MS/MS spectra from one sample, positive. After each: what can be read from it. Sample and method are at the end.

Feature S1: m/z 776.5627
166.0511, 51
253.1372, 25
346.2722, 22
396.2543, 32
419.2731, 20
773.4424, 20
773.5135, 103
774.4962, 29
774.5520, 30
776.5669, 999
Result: Ion formula C43H79NNaO9+; adduct and structure open. Another ion of the same compound would help confirm this. RT 12.3 min.

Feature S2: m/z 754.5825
135.1170, 246 (C10H15+)
276.2670, 999 (C19H34N+)
280.2660, 381
538.5010, 242
556.5069, 588 (C37H66NO2+)
557.5139, 342 (C34H69O5+)
574.5175, 947 (C37H68NO3+)
575.5262, 414 (C34H71O6+)
736.5753, 980 (C43H78NO8+ (loss of H2O))
737.5739, 662
Result: Likely the lipid HexCer 37:3;O3 (C43H79NO9, [M+H]+). A better scan would help confirm this. Estimated probability 0.70. RT 12.3 min.

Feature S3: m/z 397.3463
97.0640, 416 (C6H9O+)
109.0644, 377 (C7H9O+)
123.0777, 76
141.0498, 55
184.8865, 52
197.0755, 55
257.1942, 74
323.1373, 49
395.2048, 108
397.3468, 999 (precursor)
Result: Tentative composition C28H45O+. Likely class: Steroids and steroid derivatives. Estimated probability 0.84. RT 12.3 min.
Structure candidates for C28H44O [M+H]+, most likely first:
C=CC(C)CCCC(C)C1CCC2C3CCC4=CC(=O)CCC4(C)C3CCC12C, p=0.14
C=C(C)C(C)CCC(C)C1CCC2C3CCC4=CC(=O)CCC4(C)C3CCC12C, p=0.08
CC(C)=C(C)CCC(C)C1CCC2C3CCC4=CC(=O)CCC4(C)C3CCC12C, p=0.07
CC(C)C(C)C=CC(C)C1CCC2C3CCC4=CC(=O)CCC4(C)C3CCC12C, p=0.06
Ergosta-4,24(28)-dien-3-one, C=C(CCC(C)C1CCC2C3CCC4=CC(=O)CCC4(C)C3CCC12C)C(C)C, p=0.04
not listed, p=0.61

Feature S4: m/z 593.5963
175.1518, 49
309.3235, 229
310.3097, 999 (C20H40NO+)
311.3105, 280
312.3235, 130
313.2718, 70
327.3365, 92 (C20H43N2O+)
575.4968, 51
591.4852, 62
593.5969, 298 (precursor)
Result: Ion C38H77N2O2+, likely [M+H]+ of C38H76N2O2; structure open. Likely class: Fatty Acyls. Estimated probability 0.75. RT 12.3 min.
Structure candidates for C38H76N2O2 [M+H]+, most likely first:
CCCCCCCCCCCCCCCCCC(=O)NCCNC(=O)CCCCCCCCCCCCCCCCC, p=0.48
CC(C)CCCCCCCCCCCCCCC(=O)NCCNC(=O)CCCCCCCCCCCCCCC(C)C, p=0.09
not listed, p=0.43

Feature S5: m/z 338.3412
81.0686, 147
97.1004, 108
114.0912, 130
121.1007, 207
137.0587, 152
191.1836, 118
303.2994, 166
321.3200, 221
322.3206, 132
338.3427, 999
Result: Tentative composition C22H44NO+. RT 12.3 min.

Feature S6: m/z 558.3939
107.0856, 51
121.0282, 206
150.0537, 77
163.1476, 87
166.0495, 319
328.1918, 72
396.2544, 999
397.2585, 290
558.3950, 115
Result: Fragments with one fitting formula: 163.1476 C12H19+, 107.0856 C8H11+. RT 12.3 min.

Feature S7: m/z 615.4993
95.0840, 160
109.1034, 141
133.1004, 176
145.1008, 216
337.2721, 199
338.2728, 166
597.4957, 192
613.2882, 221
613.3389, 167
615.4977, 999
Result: Tentative composition C39H67O5+. RT 12.4 min.

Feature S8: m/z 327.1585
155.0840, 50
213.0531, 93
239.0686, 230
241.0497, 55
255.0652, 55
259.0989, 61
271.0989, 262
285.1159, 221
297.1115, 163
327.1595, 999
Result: Tentative composition C20H23O4+. A better scan would help confirm this. RT 12.4 min.

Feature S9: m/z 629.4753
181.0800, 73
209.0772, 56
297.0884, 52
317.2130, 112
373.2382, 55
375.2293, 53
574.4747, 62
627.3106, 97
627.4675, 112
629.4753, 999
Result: Tentative composition C37H66NaO6+. A better scan would help confirm this. RT 12.4 min.

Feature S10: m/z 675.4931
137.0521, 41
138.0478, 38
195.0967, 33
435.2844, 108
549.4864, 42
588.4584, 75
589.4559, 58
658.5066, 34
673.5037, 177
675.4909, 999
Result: Tentative composition C37H68N2NaO7+. Another ion of the same compound would help confirm this. RT 12.4 min.

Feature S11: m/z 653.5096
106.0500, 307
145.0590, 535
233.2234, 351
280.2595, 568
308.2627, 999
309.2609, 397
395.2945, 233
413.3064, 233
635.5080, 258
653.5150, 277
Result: Tentative composition C37H69N2O7+. A better scan would help confirm this. RT 12.4 min.

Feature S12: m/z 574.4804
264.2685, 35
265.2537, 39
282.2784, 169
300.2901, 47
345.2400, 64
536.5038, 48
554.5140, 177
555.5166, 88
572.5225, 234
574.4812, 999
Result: Tentative composition C36H64NO4+. A better scan would help confirm this. RT 12.5 min.

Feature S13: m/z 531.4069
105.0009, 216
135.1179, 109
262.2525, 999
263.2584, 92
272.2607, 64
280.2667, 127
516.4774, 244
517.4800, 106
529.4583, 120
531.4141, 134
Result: Ion formula C30H59O5S+; adduct and structure open. A better scan would help confirm this. Some main peaks are unassigned, so the spectrum may be mixed. RT 12.6 min.

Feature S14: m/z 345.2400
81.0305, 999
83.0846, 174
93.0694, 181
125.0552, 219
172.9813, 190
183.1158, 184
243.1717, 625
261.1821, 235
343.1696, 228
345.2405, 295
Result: Tentative composition C20H34NaO3+. RT 12.6 min.

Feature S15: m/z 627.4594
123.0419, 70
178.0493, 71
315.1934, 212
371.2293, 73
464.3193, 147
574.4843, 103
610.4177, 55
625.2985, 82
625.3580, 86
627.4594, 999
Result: Tentative composition C37H64NaO6+. A better scan would help confirm this. RT 12.6 min.

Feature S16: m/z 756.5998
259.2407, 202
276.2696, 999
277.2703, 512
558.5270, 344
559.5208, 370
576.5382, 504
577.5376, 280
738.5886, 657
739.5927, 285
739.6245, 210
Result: Ion C43H82NO9+, likely [M+H]+ of C43H81NO9; structure open. RT 12.6 min.

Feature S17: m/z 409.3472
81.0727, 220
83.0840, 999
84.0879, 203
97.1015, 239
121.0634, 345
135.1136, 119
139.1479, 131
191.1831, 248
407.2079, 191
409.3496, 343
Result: Ion formula C29H45O+; adduct and structure open. A better scan would help confirm this. Some main peaks are unassigned, so the spectrum may be mixed. RT 12.6 min.

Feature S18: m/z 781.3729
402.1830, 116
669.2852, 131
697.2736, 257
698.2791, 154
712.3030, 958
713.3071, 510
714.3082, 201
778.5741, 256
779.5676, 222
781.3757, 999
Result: Losses from the precursor: C5H8 to 713.3071. RT 12.6 min.

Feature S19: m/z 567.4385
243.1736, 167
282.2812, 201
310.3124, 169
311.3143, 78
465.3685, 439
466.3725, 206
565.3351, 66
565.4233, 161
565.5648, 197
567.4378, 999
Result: Ion C35H60NaO4+, likely [M+Na]+ of C35H60O4; structure open. RT 12.6 min.

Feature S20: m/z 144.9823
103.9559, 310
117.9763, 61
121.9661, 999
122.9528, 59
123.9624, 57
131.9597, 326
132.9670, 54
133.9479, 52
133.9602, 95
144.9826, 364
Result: Likely inorganic or metal-containing ion. Estimated probability 0.80. RT 12.6 min.

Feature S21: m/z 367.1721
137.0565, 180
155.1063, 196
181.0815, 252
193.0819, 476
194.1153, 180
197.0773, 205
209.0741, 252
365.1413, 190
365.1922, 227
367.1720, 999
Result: Tentative composition C17H28NaO7+. The call may need more than this one scan. RT 12.7 min.

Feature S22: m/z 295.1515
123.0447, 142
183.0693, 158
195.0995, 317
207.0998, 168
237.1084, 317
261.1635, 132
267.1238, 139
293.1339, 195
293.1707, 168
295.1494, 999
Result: Losses from the precursor: H2S to 261.1635. RT 12.7 min.

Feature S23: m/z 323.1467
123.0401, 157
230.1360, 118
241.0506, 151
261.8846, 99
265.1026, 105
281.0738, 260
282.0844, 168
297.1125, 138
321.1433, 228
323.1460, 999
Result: Not annotated. RT 12.7 min.

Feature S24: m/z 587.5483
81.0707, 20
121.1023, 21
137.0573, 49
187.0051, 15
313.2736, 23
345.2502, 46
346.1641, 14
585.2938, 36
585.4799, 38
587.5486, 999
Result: Tentative composition C36H72N2NaO2+. Another ion of the same compound would help confirm this. RT 12.7 min.

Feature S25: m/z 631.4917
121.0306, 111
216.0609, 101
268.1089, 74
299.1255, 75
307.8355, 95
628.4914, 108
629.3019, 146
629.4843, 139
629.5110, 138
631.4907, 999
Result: Tentative composition C39H67O6+. A better scan would help confirm this. RT 12.7 min.

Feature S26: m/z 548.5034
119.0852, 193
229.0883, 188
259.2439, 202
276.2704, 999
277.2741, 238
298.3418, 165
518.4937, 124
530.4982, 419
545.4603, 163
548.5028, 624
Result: Tentative composition C35H66NO3+. RT 12.8 min.

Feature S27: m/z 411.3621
85.1005, 83 (C6H13+)
121.0653, 999 (C8H9O+)
125.1327, 73 (C9H17+)
135.0785, 81
147.0798, 95 (C10H11O+)
161.0972, 124
409.1884, 95
409.2199, 152
409.3479, 140
411.3637, 293 (precursor)
Result: Tentative composition C29H47O+. A better scan would help confirm this. Estimated probability 0.80. RT 12.8 min.

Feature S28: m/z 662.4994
119.0333, 50
136.0611, 999 (C5H6N5+)
662.4999, 453 (precursor)
Result: Tentative composition C40H64N5O3+. A better scan would help confirm this. Estimated probability 0.74. RT 12.9 min.

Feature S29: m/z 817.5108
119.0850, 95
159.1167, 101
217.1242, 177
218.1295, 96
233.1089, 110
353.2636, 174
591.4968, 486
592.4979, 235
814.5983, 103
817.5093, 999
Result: Tentative composition C46H73O12+. Another ion of the same compound would help confirm this. RT 12.9 min.

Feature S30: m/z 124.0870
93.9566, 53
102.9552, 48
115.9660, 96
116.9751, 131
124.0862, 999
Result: Ion C6H10N3+, likely [M+H]+ of C6H9N3; structure open. RT 12.9 min.

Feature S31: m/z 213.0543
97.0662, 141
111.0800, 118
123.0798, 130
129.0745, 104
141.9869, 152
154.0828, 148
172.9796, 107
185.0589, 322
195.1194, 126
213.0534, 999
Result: Tentative composition C13H9O3+. A better scan would help confirm this. RT 12.9 min.

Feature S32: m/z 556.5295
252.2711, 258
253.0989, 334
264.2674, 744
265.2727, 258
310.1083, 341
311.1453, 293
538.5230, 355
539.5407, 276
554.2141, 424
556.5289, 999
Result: Ion formula C34H70NO4+; adduct and structure open. Some main peaks are unassigned, so the spectrum may be mixed. RT 12.9 min.

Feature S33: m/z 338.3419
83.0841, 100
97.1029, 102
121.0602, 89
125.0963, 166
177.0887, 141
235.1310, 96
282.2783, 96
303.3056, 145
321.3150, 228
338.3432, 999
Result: Ion formula C22H44NO+; adduct and structure open. RT 12.9 min.

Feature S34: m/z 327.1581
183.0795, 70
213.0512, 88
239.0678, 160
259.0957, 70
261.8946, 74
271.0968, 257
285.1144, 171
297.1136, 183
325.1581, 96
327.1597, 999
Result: Ion formula C20H23O4+; adduct and structure open. A better scan would help confirm this. RT 13.0 min.

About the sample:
Species: Citrus sinensis
Mass spectrometer: maXis 4G
Preparation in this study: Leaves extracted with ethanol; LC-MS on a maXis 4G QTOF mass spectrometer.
Extract: ethanol
Material: leaf
Method: maXis 4G LC-MS
Dataset: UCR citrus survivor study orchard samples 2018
